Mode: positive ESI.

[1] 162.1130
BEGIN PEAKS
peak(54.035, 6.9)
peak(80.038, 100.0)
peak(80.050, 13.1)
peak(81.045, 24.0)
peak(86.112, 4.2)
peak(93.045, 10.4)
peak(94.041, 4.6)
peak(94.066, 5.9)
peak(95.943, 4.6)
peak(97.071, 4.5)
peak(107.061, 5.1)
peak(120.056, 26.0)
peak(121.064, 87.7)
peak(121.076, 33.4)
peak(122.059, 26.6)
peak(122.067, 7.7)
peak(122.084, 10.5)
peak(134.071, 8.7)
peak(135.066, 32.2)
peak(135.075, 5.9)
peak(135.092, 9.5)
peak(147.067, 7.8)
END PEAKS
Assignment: Best ion formula, uncertain: C7H16NO3+. The call may need more than this one scan. Much of the strong signal is not assigned to this ion. Eluted at 11.8 min.

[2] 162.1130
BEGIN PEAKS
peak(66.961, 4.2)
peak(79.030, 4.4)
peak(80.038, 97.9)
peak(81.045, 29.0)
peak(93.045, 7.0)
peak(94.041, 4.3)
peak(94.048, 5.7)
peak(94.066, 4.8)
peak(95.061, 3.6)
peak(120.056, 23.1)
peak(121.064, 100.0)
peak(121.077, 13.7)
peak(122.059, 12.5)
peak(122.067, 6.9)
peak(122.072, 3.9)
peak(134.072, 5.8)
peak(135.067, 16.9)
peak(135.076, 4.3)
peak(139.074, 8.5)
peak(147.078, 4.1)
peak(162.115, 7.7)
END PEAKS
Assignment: Best ion formula, uncertain: C7H16NO3+. The call may need more than this one scan. Much of the strong signal is not assigned to this ion. Eluted at 11.8 min.

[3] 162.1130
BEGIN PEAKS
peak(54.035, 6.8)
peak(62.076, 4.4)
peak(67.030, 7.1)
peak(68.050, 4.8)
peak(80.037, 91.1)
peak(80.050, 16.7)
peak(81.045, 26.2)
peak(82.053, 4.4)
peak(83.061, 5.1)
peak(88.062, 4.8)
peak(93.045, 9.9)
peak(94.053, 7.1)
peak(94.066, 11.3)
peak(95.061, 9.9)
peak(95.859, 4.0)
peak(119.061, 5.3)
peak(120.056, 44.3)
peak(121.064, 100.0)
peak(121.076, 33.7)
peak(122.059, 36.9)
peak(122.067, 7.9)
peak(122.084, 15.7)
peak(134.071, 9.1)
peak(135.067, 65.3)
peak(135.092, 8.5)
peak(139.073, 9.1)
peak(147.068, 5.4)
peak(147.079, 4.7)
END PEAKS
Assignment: Best ion formula, uncertain: C7H16NO3+. The call may need more than this one scan. Much of the strong signal is not assigned to this ion. Eluted at 11.7 min.

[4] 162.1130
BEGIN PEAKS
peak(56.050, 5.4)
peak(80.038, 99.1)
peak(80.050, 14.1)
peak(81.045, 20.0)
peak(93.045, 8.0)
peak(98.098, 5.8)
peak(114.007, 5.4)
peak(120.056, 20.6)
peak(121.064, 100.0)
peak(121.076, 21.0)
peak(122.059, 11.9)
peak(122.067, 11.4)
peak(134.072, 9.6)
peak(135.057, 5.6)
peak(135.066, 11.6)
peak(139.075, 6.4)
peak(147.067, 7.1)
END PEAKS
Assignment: Best ion formula, uncertain: C7H16NO3+. The call may need more than this one scan. Much of the strong signal is not assigned to this ion. Eluted at 11.7 min.

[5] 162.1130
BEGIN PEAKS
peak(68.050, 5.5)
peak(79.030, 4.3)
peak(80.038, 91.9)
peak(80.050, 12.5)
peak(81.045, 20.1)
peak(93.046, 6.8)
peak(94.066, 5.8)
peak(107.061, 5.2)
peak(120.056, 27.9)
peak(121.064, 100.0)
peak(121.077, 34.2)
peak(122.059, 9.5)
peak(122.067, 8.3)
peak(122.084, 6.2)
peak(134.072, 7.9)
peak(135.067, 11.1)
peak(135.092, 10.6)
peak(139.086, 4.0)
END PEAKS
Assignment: Best ion formula, uncertain: C7H16NO3+. The call may need more than this one scan. Much of the strong signal is not assigned to this ion. Eluted at 11.7 min.

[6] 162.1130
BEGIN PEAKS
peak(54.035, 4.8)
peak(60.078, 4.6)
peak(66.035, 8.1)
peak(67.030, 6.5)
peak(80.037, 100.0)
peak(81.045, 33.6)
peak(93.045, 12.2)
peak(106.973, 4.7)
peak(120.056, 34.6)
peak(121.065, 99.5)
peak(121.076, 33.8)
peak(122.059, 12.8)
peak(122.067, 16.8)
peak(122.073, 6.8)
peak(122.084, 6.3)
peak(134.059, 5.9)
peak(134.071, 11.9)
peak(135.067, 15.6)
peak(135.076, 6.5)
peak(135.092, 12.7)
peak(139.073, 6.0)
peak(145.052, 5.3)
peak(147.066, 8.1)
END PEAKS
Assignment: Best ion formula, uncertain: C7H16NO3+. The call may need more than this one scan. Much of the strong signal is not assigned to this ion. Eluted at 11.8 min.

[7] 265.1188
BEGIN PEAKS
peak(95.086, 5.8) [C7H11+]
peak(110.072, 9.5)
peak(151.098, 6.8)
peak(224.093, 6.6) [C11H14NO4+ (C2H3N lost)]
peak(225.101, 10.7) [C11H15NO4+•]
peak(238.107, 7.7) [C12H16NO4+ (HCN lost)]
peak(265.120, 100.0) [C13H17N2O4+ (precursor)]
END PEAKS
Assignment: Best ion formula, uncertain: C13H17N2O4+. This scan alone may not settle the call. Confidence 0.79. Eluted at 11.7 min.

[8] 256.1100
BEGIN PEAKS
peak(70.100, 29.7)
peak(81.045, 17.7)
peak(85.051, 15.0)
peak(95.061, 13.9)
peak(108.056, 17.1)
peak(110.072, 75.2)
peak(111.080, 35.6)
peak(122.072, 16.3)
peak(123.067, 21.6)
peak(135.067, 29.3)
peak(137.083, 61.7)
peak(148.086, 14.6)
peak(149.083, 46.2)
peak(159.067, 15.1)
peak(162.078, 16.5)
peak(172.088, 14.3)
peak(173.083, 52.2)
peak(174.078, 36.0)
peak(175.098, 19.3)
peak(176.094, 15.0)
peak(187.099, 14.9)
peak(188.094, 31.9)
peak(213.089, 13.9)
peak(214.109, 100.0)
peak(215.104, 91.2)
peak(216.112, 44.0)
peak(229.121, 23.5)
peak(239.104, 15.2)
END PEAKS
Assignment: Reads as magnesium adduct ion (MgC18H16+). Confidence 0.51. Eluted at 11.7 min.

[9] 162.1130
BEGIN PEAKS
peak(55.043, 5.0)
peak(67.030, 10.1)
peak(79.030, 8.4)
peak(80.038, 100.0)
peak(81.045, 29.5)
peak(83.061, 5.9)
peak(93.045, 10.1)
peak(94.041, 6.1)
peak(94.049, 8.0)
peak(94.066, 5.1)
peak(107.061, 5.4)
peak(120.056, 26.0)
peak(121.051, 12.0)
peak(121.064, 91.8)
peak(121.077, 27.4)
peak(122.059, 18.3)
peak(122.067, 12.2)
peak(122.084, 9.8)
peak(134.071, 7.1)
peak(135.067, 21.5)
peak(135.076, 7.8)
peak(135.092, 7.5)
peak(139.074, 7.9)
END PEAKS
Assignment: Best ion formula, uncertain: C7H16NO3+. The call may need more than this one scan. Much of the strong signal is not assigned to this ion. Eluted at 11.7 min.

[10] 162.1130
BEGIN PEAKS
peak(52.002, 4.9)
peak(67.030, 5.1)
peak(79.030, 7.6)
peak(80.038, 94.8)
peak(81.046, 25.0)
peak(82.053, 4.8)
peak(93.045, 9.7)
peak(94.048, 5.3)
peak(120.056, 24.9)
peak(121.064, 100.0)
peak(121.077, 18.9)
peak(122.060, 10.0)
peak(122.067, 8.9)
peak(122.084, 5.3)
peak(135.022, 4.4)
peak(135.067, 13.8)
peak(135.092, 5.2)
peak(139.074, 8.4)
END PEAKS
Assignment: Best ion formula, uncertain: C7H16NO3+. The call may need more than this one scan. Much of the strong signal is not assigned to this ion. Eluted at 11.8 min.

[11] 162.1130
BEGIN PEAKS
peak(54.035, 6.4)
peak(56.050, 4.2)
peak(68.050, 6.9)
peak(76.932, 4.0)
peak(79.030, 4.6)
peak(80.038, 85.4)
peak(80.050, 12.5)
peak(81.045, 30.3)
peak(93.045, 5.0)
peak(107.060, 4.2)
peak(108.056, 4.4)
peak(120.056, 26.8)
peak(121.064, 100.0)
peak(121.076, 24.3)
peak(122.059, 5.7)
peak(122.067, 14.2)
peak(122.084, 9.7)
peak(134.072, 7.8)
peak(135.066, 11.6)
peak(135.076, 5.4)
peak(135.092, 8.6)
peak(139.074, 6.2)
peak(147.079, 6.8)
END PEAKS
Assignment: Best ion formula, uncertain: C7H16NO3+. The call may need more than this one scan. Much of the strong signal is not assigned to this ion. Eluted at 11.7 min.

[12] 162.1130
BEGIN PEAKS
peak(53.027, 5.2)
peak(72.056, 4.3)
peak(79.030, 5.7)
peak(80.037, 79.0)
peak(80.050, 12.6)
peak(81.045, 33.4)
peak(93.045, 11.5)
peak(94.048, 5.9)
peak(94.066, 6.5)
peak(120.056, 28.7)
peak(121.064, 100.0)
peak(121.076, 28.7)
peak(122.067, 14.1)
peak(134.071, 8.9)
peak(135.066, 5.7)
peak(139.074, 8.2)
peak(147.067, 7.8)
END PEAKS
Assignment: Best ion formula, uncertain: C7H16NO3+. The call may need more than this one scan. Much of the strong signal is not assigned to this ion. Eluted at 11.6 min.

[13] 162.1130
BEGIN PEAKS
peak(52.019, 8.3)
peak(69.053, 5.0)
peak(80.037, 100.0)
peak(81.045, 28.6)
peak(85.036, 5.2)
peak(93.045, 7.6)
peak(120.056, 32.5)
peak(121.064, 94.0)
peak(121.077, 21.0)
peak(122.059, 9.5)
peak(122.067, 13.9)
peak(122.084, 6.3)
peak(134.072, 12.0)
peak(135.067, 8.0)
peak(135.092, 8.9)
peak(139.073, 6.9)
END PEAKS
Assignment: Best ion formula, uncertain: C7H16NO3+. The call may need more than this one scan. Much of the strong signal is not assigned to this ion. Eluted at 11.6 min.

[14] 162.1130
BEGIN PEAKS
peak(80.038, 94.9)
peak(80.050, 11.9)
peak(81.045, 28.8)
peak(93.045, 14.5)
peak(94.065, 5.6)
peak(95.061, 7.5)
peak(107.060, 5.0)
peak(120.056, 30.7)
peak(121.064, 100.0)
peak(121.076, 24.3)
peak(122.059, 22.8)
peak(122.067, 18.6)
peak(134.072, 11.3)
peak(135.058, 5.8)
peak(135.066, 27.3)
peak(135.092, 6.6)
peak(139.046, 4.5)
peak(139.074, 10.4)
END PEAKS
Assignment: Best ion formula, uncertain: C7H16NO3+. The call may need more than this one scan. Much of the strong signal is not assigned to this ion. Eluted at 11.7 min.

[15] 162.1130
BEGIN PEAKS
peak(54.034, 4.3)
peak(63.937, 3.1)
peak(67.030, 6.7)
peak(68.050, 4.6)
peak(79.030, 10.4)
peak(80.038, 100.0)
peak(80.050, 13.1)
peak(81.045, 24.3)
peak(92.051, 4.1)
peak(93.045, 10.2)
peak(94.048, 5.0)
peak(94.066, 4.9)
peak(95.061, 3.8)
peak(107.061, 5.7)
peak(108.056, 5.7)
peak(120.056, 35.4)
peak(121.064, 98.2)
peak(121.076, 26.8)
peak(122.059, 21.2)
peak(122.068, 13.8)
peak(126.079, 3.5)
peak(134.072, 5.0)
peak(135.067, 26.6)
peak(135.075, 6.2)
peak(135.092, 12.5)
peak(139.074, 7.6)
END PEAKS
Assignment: Best ion formula, uncertain: C7H16NO3+. The call may need more than this one scan. Much of the strong signal is not assigned to this ion. Eluted at 11.7 min.

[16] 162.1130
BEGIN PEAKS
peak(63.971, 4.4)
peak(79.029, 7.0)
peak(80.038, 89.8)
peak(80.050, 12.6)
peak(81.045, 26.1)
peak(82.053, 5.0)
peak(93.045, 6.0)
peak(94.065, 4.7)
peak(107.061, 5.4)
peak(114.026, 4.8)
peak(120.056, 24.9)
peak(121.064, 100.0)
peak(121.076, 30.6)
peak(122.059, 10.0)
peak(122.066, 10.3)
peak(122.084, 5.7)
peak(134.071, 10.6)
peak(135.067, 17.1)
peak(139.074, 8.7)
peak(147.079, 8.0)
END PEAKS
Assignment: Best ion formula, uncertain: C7H16NO3+. The call may need more than this one scan. Much of the strong signal is not assigned to this ion. Eluted at 11.6 min.

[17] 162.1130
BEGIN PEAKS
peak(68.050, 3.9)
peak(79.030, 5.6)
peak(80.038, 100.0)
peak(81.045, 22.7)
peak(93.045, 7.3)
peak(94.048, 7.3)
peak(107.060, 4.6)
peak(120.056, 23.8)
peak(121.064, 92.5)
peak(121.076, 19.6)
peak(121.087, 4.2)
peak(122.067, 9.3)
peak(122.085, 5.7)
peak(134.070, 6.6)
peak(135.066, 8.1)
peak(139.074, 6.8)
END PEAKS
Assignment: Best ion formula, uncertain: C7H16NO3+. The call may need more than this one scan. Much of the strong signal is not assigned to this ion. Eluted at 11.6 min.

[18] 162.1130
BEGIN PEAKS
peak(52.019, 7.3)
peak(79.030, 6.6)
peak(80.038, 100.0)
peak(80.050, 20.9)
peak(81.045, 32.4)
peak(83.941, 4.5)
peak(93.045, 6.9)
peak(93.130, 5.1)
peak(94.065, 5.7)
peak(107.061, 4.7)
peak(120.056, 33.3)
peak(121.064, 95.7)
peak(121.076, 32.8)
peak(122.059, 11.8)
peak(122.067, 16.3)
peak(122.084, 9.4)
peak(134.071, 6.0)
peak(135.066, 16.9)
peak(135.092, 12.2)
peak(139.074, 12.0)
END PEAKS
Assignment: Best ion formula, uncertain: C7H16NO3+. The call may need more than this one scan. Much of the strong signal is not assigned to this ion. Eluted at 11.7 min.

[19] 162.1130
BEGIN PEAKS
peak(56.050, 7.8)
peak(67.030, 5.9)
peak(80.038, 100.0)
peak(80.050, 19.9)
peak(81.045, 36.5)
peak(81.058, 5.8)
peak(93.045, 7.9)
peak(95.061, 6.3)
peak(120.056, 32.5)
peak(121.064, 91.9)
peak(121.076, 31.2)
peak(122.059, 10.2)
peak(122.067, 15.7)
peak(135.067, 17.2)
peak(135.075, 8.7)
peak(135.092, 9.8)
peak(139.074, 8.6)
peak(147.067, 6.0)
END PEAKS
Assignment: Best ion formula, uncertain: C7H16NO3+. The call may need more than this one scan. Much of the strong signal is not assigned to this ion. Eluted at 11.6 min.

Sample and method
Mass spectrometer: Q Exactive Plus
Run type: blank
Project: Swabbing Project Massive Documents data
Keywords: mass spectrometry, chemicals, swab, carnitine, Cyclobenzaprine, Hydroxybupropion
